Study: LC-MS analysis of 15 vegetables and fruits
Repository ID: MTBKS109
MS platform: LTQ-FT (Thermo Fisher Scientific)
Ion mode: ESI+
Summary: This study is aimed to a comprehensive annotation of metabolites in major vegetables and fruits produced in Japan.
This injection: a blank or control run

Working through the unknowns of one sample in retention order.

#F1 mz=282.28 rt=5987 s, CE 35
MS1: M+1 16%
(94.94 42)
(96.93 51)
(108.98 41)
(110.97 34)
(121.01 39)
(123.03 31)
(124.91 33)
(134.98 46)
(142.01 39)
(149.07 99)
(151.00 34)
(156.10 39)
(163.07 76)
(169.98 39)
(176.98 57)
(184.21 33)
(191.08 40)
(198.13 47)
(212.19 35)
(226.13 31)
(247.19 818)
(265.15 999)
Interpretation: Tentative composition C18H36NO+. This spectrum alone may not be enough to confirm it.

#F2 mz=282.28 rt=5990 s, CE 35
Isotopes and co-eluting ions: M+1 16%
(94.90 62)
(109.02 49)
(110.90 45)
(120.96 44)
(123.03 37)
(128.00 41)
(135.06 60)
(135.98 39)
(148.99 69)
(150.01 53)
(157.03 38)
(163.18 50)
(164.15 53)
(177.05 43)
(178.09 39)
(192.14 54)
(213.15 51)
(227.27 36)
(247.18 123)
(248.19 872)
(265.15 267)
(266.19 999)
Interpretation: Tentative composition C18H36NO+. This spectrum alone may not be enough to confirm it.

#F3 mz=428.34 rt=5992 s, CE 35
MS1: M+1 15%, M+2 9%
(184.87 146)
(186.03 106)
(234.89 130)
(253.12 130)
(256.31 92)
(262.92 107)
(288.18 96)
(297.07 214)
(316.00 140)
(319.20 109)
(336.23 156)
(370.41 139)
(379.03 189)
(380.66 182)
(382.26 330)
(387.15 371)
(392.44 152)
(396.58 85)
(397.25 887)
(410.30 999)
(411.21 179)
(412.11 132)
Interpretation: Tentative composition C24H46NO5+. This spectrum alone may not be enough to confirm it.

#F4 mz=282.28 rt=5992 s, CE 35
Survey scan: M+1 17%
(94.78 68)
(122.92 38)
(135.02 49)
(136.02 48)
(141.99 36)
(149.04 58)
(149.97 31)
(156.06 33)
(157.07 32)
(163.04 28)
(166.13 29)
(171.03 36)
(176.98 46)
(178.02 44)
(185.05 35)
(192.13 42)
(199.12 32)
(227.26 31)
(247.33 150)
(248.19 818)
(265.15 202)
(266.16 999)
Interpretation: Tentative composition C18H36NO+. This spectrum alone may not be enough to confirm it.

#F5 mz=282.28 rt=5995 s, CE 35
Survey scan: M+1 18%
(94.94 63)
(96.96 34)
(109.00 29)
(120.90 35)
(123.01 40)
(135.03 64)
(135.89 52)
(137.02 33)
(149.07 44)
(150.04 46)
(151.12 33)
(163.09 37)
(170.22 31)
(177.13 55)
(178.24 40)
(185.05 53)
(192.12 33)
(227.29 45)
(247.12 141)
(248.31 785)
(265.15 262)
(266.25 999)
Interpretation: Tentative composition C18H36NO+. This spectrum alone may not be enough to confirm it.

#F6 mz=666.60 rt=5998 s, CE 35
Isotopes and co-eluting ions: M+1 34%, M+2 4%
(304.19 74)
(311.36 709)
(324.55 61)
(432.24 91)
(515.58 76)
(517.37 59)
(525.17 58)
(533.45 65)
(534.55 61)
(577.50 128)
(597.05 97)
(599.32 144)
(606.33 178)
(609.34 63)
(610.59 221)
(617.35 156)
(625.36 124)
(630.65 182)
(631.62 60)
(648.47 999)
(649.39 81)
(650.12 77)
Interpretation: Tentative composition C41H80NO5+. This spectrum alone may not be enough to confirm it.

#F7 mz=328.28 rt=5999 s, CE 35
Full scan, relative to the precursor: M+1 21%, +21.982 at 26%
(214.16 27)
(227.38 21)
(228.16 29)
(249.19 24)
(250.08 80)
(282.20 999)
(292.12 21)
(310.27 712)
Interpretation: Tentative composition C19H38NO3+. This spectrum alone may not be enough to confirm it.

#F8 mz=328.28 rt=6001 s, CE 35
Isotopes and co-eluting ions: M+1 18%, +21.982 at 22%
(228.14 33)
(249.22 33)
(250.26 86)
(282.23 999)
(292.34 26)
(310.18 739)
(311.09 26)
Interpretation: Tentative composition C19H38NO3+. This spectrum alone may not be enough to confirm it.

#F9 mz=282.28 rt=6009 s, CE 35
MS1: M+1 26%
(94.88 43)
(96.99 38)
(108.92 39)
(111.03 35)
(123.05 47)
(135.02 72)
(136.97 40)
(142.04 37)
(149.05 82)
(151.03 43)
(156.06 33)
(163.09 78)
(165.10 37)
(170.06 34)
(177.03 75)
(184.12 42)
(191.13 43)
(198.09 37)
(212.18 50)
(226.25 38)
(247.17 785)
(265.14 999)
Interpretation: Tentative composition C18H36NO+. This spectrum alone may not be enough to confirm it.

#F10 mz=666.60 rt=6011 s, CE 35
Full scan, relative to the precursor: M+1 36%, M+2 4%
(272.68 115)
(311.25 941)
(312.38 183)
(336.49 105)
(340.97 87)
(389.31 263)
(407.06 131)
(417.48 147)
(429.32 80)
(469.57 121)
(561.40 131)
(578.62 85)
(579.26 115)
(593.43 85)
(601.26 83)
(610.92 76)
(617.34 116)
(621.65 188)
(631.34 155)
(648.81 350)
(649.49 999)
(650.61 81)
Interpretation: Tentative composition C41H80NO5+. This spectrum alone may not be enough to confirm it.

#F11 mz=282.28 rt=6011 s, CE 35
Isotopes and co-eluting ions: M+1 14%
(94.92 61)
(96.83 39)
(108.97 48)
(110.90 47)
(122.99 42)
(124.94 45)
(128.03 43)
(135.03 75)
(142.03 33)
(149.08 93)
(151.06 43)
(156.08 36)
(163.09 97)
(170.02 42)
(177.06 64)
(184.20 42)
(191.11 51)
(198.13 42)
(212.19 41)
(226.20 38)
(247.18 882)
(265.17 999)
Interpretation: Tentative composition C18H36NO+. This spectrum alone may not be enough to confirm it.

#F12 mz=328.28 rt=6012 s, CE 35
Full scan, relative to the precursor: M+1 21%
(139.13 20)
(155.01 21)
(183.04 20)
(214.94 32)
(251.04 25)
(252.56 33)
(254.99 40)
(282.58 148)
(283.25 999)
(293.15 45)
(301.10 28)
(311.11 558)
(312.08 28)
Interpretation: Tentative composition C19H38NO3+. This spectrum alone may not be enough to confirm it.

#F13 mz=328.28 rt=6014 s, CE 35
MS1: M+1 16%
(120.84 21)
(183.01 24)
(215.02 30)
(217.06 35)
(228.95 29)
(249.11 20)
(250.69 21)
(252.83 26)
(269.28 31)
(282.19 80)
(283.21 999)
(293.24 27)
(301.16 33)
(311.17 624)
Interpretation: Tentative composition C19H38NO3+. This spectrum alone may not be enough to confirm it.

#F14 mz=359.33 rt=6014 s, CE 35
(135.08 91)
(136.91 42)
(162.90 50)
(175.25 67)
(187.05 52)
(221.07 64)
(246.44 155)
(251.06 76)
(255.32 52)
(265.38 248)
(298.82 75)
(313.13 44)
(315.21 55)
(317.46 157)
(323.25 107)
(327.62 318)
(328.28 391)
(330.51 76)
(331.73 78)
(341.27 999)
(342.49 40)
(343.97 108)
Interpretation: Tentative composition C20H43N2O3+. This spectrum alone may not be enough to confirm it.

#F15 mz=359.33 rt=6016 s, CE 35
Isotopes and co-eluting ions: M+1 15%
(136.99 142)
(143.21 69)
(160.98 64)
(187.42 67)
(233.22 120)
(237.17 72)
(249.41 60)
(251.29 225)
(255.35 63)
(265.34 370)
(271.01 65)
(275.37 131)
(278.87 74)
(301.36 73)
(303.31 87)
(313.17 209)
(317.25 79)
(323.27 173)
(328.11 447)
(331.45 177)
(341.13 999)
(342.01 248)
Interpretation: Tentative composition C20H43N2O3+. This spectrum alone may not be enough to confirm it.

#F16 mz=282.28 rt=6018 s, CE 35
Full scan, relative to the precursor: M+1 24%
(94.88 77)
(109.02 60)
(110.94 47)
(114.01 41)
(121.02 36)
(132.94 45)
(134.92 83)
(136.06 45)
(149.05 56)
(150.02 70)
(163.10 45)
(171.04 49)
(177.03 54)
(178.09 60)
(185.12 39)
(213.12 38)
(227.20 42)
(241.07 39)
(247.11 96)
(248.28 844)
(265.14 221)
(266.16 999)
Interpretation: Tentative composition C18H36NO+. This spectrum alone may not be enough to confirm it.

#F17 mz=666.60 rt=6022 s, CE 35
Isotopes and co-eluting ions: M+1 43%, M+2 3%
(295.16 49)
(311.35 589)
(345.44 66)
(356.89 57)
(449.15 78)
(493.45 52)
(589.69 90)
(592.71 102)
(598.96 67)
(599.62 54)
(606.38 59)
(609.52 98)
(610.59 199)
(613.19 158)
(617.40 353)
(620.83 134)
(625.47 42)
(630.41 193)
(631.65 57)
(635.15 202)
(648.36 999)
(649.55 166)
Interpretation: Tentative composition C41H80NO5+. This spectrum alone may not be enough to confirm it.

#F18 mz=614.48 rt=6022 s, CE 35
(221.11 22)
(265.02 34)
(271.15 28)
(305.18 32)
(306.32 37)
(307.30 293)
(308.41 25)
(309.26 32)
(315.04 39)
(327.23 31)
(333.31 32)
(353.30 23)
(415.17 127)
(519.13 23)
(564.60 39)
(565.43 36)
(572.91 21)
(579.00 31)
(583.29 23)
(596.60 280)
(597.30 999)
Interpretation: Tentative composition C31H68NO10+. This spectrum alone may not be enough to confirm it. The spectrum may be mixed.

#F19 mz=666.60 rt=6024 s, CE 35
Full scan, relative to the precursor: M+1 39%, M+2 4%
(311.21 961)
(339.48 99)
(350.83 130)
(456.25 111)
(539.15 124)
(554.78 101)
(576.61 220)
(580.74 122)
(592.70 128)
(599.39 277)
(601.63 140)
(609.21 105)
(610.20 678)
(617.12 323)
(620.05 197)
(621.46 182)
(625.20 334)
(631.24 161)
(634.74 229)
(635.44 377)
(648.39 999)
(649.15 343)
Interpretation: Tentative composition C41H80NO5+. This spectrum alone may not be enough to confirm it.

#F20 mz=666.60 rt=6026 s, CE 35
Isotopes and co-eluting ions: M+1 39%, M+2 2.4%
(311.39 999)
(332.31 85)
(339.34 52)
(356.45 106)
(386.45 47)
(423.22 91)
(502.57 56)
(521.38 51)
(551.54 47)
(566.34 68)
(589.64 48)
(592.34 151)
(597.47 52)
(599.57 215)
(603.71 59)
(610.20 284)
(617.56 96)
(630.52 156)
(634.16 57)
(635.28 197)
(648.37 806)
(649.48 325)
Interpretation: Tentative composition C41H80NO5+. This spectrum alone may not be enough to confirm it.

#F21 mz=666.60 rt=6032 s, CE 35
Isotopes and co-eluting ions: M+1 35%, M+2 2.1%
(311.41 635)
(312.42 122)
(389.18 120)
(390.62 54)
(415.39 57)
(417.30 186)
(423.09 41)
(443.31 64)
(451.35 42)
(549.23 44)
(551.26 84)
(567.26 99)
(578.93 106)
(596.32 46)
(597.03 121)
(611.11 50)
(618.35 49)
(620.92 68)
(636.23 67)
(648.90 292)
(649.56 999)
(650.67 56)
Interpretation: Tentative composition C41H80NO5+. This spectrum alone may not be enough to confirm it.

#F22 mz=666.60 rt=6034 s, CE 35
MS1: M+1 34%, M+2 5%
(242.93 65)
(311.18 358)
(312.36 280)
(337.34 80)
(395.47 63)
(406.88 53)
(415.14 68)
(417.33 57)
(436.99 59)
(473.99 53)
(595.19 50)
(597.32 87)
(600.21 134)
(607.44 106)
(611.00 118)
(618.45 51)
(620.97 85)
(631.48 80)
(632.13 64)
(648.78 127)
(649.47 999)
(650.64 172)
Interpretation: Tentative composition C41H80NO5+. This spectrum alone may not be enough to confirm it.
